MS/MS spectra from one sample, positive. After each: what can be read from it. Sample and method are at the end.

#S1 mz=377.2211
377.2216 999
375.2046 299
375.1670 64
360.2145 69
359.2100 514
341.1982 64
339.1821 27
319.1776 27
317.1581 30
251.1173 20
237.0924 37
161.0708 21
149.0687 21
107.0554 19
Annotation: Formula candidates: C17H34N2O5P+ (score 0.52, explains 63%); C22H30N2NaO2+ (score 0.11, explains 66%). Top candidate: [M+H]+ of C17H33N2O5P. Assuming C17H34N2O5P+: peaks explained: 359.2100 C17H32N2O4P+, 341.1982 C17H30N2O3P+, 319.1776 C14H28N2O4P+, 161.0708 C9H9N2O+. Neutral losses: H2O to 359.2100, 2 H2O to 341.1982. Elutes at 1.1 min.

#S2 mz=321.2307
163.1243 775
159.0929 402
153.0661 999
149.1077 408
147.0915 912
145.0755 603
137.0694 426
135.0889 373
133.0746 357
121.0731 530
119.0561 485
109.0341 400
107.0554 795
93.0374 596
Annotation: Small ions: 153.0661 C7H9N2O2+, 149.1077 C9H13N2+, 145.0755 C9H9N2+. Elutes at 1.7 min.

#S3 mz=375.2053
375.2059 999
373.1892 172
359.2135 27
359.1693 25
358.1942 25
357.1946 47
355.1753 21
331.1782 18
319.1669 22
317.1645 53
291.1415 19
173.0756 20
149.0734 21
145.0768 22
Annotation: Neutral losses: H2O to 357.1946. Elutes at 1.5 min.

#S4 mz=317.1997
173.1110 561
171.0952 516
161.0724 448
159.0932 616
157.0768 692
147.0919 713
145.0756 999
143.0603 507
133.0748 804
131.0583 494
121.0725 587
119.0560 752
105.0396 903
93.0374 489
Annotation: Small ions: 145.0756 C9H9N2+, 143.0603 C9H7N2+. Elutes at 1.6 min.

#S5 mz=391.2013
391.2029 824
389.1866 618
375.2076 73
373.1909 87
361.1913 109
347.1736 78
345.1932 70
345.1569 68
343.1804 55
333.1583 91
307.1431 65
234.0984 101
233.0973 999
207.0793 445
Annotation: Ion formula probably C24H27N2O3+. A better scan would help confirm this. Elutes at 1.4 min.

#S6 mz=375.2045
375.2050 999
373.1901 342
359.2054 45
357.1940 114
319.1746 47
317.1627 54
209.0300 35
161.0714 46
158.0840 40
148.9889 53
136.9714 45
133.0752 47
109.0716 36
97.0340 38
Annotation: Neutral losses: H2O to 357.1940. Elutes at 1.9 min.

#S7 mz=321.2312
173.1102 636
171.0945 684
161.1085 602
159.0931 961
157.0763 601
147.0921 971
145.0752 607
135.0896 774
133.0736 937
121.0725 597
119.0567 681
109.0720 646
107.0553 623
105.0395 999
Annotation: No confident match or formula. Elutes at 1.5 min.

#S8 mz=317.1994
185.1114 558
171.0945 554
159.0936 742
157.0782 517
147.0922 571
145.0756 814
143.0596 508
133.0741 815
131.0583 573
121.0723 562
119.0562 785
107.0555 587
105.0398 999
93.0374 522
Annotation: Small ions: 145.0756 C9H9N2+. Elutes at 1.5 min.

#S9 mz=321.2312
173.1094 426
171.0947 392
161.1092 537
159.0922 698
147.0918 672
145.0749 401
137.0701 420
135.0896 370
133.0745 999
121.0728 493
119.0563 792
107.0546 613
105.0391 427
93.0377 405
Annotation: Unassigned. Elutes at 1.5 min.

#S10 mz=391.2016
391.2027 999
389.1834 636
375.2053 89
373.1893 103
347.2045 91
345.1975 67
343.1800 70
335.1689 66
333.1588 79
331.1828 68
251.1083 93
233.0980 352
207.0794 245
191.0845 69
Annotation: Ion formula probably C24H27N2O3+. A better scan would help confirm this. Elutes at 1.4 min.

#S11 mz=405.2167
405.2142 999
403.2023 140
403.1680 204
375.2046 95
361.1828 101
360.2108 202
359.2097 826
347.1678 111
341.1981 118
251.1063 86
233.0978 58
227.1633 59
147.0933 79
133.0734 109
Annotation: Neutral losses: CH2O to 375.2046, CH2O2 to 359.2097. Elutes at 1.3 min.

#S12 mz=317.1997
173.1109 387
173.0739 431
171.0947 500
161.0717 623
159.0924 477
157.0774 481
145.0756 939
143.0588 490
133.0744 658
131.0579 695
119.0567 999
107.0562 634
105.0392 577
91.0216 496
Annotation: Small ions: 145.0756 C9H9N2+. Elutes at 1.2 min.

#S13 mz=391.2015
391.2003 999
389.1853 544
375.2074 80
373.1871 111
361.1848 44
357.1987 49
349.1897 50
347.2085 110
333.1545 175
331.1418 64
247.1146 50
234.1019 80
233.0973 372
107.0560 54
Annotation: Ion formula probably C24H27N2O3+. A better scan would help confirm this. Elutes at 1.4 min.

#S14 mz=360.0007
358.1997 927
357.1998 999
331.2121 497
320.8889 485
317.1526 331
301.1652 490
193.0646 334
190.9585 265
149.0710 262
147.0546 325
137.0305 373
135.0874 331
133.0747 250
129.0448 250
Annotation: Small ions: 129.0448 C8H5N2+. Elutes at 2.0 min.

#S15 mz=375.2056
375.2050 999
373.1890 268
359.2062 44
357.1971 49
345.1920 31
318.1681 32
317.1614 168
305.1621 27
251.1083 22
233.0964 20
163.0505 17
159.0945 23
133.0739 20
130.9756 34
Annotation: Ion formula probably C24H27N2O2+. A better scan would help confirm this. Elutes at 1.4 min.

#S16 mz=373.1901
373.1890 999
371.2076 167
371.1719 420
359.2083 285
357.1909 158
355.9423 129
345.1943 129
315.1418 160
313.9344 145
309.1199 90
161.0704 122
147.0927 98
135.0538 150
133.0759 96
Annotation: Neutral losses: CO to 345.1943. Small ions: 133.0759 C8H9N2+. Elutes at 1.1 min.

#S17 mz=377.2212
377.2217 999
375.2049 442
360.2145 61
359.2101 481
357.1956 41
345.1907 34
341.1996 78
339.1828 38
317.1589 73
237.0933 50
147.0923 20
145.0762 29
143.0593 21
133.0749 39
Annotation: Formula candidates: C17H34N2O5P+ (score 0.33, explains 50%). Neutral losses: H2O to 359.2101, 2 H2O to 341.1996. Small ions: 145.0762 C9H9N2+. Elutes at 1.2 min.

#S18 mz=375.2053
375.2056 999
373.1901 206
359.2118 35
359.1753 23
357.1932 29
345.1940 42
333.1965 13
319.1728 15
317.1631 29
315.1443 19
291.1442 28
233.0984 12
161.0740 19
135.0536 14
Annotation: Neutral losses: H2O to 357.1932, CH2O to 345.1940. Elutes at 1.3 min.

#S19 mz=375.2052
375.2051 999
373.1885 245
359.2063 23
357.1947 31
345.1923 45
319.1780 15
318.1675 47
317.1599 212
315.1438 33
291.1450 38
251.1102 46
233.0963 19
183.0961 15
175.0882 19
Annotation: Neutral losses: H2O to 357.1947. Elutes at 1.3 min.

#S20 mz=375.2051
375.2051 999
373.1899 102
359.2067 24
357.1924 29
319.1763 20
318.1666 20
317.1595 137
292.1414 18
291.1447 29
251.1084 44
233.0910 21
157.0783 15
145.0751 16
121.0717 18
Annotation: No annotation. Elutes at 1.4 min.

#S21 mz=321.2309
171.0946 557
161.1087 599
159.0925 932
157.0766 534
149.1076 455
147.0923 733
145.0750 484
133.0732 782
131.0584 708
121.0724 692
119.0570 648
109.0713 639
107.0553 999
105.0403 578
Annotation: Small ions: 149.1076 C9H13N2+. Elutes at 1.6 min.

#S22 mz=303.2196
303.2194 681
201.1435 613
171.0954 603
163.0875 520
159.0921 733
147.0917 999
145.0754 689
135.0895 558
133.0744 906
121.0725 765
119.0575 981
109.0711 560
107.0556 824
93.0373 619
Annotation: No confident match or formula. Elutes at 1.5 min.

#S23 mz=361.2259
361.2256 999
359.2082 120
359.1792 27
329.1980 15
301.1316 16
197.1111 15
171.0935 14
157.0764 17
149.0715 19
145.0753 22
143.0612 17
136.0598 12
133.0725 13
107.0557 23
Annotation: Neutral losses: CH4O to 329.1980. Elutes at 1.5 min.

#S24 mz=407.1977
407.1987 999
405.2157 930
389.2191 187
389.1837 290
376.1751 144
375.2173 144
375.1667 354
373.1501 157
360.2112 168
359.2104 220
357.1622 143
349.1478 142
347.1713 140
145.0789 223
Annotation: Not annotated. Elutes at 1.6 min.

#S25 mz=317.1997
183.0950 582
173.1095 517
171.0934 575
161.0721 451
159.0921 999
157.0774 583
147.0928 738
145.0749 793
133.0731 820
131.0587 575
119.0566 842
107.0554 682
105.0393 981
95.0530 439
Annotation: No annotation. Elutes at 1.3 min.

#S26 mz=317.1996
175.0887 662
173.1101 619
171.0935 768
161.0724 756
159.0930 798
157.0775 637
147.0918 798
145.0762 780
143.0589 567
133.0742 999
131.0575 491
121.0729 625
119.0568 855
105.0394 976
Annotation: Small ions: 145.0762 C9H9N2+. Elutes at 1.5 min.

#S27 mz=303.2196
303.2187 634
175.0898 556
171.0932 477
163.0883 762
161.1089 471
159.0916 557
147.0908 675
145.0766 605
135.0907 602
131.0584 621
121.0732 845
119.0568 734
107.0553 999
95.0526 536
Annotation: Small ions: 145.0766 C9H9N2+. Elutes at 1.3 min.

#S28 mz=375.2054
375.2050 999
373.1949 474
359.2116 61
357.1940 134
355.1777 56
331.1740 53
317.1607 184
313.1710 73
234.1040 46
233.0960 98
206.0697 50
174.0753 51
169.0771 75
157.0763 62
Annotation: Neutral losses: H2O to 357.1940. Elutes at 1.8 min.

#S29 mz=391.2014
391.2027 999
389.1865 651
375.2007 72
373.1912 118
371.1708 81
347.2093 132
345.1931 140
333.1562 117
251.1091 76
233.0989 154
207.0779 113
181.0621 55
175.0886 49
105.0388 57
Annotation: Ion formula probably C24H27N2O3+. A better scan would help confirm this. Elutes at 1.4 min.

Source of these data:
Mass spectrometer: maXis
Extract: dichloromethane-methanol (1:1)
Method: C18 reverse phase, ESI positive, maXis
Run type: standard
Study: Sarcophyton coral samples from Palau
